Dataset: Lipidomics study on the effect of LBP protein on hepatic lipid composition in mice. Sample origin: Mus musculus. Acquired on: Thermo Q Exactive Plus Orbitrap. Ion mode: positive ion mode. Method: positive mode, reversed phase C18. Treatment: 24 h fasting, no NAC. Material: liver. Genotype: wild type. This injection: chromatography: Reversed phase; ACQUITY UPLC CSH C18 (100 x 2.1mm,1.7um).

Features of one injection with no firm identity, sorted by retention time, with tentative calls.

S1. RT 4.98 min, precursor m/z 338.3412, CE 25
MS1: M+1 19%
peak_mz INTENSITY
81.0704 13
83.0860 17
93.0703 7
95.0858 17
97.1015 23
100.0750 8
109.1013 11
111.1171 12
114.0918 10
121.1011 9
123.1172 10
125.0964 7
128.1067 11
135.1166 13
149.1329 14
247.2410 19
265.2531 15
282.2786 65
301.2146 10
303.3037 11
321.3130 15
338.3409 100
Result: Fragments: 282.2786 C18H36NO+, 97.1015 C7H13+. Ion C22H44NO+, likely [M+H]+ of C22H43NO; structure open. (p = 0.91).
Candidates for C22H43NO [M+H]+, with the chance of each: N-tert-butyloctadec-9-enamide, CCCCCCCCC=CCCCCCCCC(=O)NC(C)(C)C, p=0.12; none of these, p=0.88

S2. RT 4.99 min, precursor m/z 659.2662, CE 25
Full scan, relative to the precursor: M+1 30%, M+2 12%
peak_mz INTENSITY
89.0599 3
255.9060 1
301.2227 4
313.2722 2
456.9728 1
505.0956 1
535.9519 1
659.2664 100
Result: Ion C33H50KO7P2+, likely [M+K]+ of C33H50O7P2; structure open. This ion alone may not settle the call. (p = 0.85)

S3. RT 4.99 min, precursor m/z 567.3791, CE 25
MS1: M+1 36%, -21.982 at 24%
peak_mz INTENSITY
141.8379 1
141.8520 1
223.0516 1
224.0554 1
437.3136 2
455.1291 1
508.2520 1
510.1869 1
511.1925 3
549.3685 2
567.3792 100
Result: Composition C29H56N2NaO5S+; not identified further. This ion alone may not settle the call.

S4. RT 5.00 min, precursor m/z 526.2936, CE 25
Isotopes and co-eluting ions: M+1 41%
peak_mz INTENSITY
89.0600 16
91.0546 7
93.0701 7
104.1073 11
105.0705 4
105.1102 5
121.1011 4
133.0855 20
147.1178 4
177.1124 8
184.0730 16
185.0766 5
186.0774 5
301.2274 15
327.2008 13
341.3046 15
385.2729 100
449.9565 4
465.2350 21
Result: Assigned ions: 341.3046 C21H41O3+, 184.0730 C5H15NO4P+, 104.1073 C5H14NO+, 91.0546 C7H7+. Tentative composition C27H45NO7P+.

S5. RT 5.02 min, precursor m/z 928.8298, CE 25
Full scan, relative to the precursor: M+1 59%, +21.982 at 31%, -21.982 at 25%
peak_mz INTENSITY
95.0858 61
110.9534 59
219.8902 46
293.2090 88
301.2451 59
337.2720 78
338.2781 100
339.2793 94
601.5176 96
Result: Assigned ions: 601.5176 C39H69O4+, 95.0858 C7H11+. Tentative composition C59H110NO6+.

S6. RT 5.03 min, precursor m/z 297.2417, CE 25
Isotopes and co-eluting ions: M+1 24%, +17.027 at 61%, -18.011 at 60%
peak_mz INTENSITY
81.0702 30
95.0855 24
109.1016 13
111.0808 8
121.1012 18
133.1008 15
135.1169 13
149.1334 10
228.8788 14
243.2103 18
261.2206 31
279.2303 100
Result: Mass differences fit 2 H2O to 261.2206, 3 H2O to 243.2103. Assigned ions: 243.2103 C18H27+, 95.0855 C7H11+, 81.0702 C6H9+. Composition C18H33O3+; not identified further.

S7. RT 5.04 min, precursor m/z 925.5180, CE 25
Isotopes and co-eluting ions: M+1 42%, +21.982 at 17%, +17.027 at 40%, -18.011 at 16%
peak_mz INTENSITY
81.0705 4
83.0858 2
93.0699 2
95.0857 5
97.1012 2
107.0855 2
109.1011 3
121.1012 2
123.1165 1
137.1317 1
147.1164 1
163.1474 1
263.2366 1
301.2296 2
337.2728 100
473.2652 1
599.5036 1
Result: Fragment formulas: 95.0857 C7H11+, 81.0705 C6H9+. Composition C45H83O15P2+; not identified further.

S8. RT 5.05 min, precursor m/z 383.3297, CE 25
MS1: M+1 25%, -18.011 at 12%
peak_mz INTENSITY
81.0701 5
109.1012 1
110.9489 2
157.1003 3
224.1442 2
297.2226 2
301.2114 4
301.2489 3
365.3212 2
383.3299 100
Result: Mass differences fit H2O to 365.3212. Main product ions: 365.3212 C27H41+, 81.0701 C6H9+. Tentative composition C27H43O+.
